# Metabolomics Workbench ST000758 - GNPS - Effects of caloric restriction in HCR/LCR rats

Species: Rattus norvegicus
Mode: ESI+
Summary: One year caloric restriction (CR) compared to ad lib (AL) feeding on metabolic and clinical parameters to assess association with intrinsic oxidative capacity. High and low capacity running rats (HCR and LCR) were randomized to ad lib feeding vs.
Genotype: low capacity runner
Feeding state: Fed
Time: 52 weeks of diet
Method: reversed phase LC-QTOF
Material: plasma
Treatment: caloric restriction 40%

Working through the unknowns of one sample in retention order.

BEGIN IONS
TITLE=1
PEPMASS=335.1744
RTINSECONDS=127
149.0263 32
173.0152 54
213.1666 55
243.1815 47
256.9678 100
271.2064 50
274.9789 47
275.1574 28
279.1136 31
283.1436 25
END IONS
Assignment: Neutral losses: C4H8 to 279.1136.

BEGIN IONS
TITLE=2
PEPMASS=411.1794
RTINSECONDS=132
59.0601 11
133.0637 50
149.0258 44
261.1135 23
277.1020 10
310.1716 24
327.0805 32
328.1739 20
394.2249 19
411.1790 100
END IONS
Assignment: Low-mass fragments fit 59.0601 C2H7N2+.

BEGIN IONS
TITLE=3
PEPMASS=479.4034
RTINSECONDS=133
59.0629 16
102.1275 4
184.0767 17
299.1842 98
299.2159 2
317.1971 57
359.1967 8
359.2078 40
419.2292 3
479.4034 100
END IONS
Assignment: Ion formula C25H55N2O6+; adduct and structure open. This ion alone may not settle the call. Some main peaks are unassigned, so the spectrum may be mixed.

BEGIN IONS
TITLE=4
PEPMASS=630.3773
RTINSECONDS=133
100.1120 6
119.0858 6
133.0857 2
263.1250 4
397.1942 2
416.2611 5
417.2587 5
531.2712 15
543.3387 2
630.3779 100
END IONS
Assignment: Low-mass fragments fit 119.0858 C9H11+, 100.1120 C6H14N+.

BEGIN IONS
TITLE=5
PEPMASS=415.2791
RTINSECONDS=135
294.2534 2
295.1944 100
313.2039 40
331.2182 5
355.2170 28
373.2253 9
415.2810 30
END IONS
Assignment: Tentative composition C21H44KO5+. This ion alone may not settle the call. Some main peaks are unassigned, so the spectrum may be mixed.

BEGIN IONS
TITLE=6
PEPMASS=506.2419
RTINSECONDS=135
147.0202 9 C5H8O3P+
175.0157 2
279.1144 2
321.0276 36 C11H15O7P2+ loss of C12H27N
335.1758 4
377.0912 100 C15H23O7P2+ loss of C8H19N
433.1539 71 C19H31O7P2+ loss of C4H11N
489.2157 100 C23H39O7P2+ loss of NH3
506.2402 25 C23H42NO7P2+ (precursor)
END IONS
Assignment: Ion C23H42NO7P2+, likely [M+NH4]+ of C23H38O7P2; structure open.
Chance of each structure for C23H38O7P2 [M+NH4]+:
CC(C)(C)c1cc(C(C)(C)C)c(OP2OCC3(CO2)COP(=O)(O)OC3)c(C(C)(C)C)c1 (in silico) (18%)
none of these (82%)

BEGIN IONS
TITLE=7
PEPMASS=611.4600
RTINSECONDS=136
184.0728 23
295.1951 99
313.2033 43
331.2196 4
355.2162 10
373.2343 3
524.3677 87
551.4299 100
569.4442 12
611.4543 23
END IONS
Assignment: Formula candidates: C34H63N2O7+ (82% of fragment height).

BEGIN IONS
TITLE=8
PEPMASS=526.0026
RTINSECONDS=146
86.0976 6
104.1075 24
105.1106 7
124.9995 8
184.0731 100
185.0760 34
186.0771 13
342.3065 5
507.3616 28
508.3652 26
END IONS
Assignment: Low-mass fragments fit 104.1075 C5H14NO+, 86.0976 C5H12N+.

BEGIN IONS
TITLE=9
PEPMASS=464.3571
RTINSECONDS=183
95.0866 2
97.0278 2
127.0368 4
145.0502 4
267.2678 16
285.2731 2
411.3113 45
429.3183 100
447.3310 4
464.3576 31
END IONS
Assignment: Ion formula C24H50NO7+; adduct and structure open. This scan alone may not settle the call.

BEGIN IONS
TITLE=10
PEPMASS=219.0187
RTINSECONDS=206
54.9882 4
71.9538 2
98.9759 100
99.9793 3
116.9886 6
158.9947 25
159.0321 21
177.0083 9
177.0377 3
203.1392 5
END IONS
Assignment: Reads as metal adduct ion.

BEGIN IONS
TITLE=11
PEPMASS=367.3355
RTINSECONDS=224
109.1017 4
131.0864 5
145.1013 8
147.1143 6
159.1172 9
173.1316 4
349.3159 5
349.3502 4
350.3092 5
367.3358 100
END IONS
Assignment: Tentative composition C27H43+.

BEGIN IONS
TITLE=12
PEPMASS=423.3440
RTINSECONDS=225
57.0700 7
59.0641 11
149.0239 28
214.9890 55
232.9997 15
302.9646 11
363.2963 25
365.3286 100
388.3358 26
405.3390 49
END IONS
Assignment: Ion formula C24H48NaO4+; adduct and structure open. This ion alone may not settle the call.

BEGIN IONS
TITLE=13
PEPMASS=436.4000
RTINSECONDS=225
71.0873 8
133.0882 9
149.0234 38
167.0332 8
195.1224 16 C8H19O5+
274.9628 6
279.1650 7
391.2815 47
419.2546 7
419.3716 100 C24H51O5+ loss of NH3
END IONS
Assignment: Ion C24H54NO5+, likely [M+NH4]+ of C24H50O5; structure open. Class: Organooxygen compounds.
Chance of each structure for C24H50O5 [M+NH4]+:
2-[2-[2-(2-hexadecoxyethoxy)ethoxy]ethoxy]ethanol, CCCCCCCCCCCCCCCCOCCOCCOCCOCCO (38%)
none of these (62%)

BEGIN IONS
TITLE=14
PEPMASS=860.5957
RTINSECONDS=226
184.0737 11 C5H15NO4P+
677.4772 1 C36H70O9P+ loss of C10H17NO2
702.4706 2 C37H69NO9P+ loss of C9H18O2
742.4979 2 C40H73NO9P+ loss of C6H14O2
806.5635 1
824.5586 1
824.5823 2 C46H83NO9P+ loss of 2 H2O
842.5865 21 C46H85NO10P+ loss of H2O
857.8280 1
860.5953 100 C46H87NO11P+ (precursor)
END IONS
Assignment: Tentative composition C46H87NO11P+.

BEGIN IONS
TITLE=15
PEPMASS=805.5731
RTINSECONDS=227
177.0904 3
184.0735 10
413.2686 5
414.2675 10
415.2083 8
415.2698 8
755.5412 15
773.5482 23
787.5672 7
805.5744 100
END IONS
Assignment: Neutral losses: H2O to 787.5672, CH4O to 773.5482.

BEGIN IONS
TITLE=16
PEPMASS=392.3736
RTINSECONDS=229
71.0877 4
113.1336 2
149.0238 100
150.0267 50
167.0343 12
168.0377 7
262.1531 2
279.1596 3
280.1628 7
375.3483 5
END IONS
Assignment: Tentative composition C22H50NO4+. This spectrum alone may not be enough to confirm it.

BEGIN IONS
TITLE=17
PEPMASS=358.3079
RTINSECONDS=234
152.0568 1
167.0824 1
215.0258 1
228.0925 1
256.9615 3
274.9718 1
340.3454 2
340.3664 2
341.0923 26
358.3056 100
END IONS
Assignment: Ion formula C22H41NNaO+; adduct and structure open. This ion alone may not settle the call.

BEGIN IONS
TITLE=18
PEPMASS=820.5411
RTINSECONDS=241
184.0730 4
429.2397 1
430.3860 2
637.4771 11
761.4717 11 C41H71NaO9P+ loss of C3H9N
802.5367 7 C44H78NNaO8P+ loss of H2O
802.6042 1
820.5463 100 C44H80NNaO9P+ (precursor)
END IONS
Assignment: Likely the lipid PC 36:4;O (C44H80NO9P, [M+Na]+).

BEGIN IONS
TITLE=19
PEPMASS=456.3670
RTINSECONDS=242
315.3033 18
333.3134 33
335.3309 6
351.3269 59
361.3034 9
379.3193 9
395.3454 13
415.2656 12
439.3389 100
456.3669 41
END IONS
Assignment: Ion formula C26H50NO5+; adduct and structure open. This scan alone may not settle the call.

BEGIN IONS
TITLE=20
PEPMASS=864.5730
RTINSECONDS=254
184.0729 1
681.5054 10
805.4955 15 C43H75NaO10P+ loss of C3H9N
806.5331 1
846.5591 1 C46H82NNaO9P+ loss of H2O
864.5692 100 C46H84NNaO10P+ (precursor)
END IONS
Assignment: Tentative composition C46H84NNaO10P+. Class: Glycerophospholipids.

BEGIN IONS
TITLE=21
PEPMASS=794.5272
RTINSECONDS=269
184.0738 1
478.3276 1
611.4633 16
735.4552 21 C39H69NaO9P+ loss of C3H9N
776.5502 2
777.5228 1
794.5291 100 C42H78NNaO9P+ (precursor)
END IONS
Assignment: Likely the lipid PC 34:3;O (C42H78NO9P, [M+Na]+).

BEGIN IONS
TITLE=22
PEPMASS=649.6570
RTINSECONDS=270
312.3260 100 C20H42NO+
321.3138 4
338.3410 33 C22H44NO+
369.3497 2
370.3511 2
383.3290 6
562.4056 2
649.6564 24 C42H85N2O2+ (precursor)
END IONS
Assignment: Tentative composition C42H85N2O2+.

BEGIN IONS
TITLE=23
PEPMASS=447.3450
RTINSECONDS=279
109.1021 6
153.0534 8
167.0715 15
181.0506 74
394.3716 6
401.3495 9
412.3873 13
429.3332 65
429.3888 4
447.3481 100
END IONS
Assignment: Ion C28H47O4+, likely [M+H]+ of C28H46O4; structure open.

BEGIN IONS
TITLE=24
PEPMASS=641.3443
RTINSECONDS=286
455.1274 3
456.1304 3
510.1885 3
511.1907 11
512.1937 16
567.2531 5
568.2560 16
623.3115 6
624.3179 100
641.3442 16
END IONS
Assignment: Formula candidates: C39H46N4NaO3+ (97% of fragment height). Neutral losses: NH3 to 624.3179.

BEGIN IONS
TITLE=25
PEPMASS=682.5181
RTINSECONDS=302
369.3542 4 C27H45+
383.2422 20 C21H35O6+
409.2563 6 C23H37O6+
493.3859 36 C30H53O5+ loss of C9H19NO3
566.2476 3
609.2711 5
622.3094 9
665.3437 7
665.4905 9
682.5226 100 C39H72NO8+ (precursor)
END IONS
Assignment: Tentative composition C39H72NO8+.

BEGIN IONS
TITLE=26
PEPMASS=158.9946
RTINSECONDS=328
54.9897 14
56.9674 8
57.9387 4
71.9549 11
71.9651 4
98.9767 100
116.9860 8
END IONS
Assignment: Reads as inorganic or metal-containing ion.

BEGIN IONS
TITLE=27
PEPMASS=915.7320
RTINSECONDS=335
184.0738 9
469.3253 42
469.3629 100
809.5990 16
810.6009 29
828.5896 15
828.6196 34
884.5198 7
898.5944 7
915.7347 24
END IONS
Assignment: Tentative composition C58H100NaO6+. This scan alone may not settle the call.

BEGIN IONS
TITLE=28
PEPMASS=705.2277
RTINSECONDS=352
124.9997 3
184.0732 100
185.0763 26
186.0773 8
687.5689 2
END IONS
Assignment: Formula candidates: C33H38FN2O14+ (85% of fragment height).

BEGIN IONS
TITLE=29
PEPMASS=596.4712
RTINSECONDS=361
147.1182 3
149.1291 3
243.2164 6
247.2410 4
287.2669 3
369.3504 100 C27H45+
370.3489 6 C26H44N+
561.4648 4
578.4552 5 C38H60NO3+ loss of H2O
579.4319 6
END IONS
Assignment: Ion C38H62NO4+, likely [M+NH4]+ of C38H58O4; structure open. Class: Steroids and steroid derivatives.
Chance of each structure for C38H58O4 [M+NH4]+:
COc1ccc(CCC(=O)OC2CCC3(C)C(=CCC4C3CCC3(C)C(C(C)CCCC(C)C)CCC43)C2)cc1OC (in silico) (12%)
none of these (88%)

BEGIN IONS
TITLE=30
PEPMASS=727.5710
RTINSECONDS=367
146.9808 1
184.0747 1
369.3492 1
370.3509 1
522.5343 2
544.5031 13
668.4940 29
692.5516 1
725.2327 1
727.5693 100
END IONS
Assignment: Ion formula C39H81N2NaO6P+; adduct and structure open.
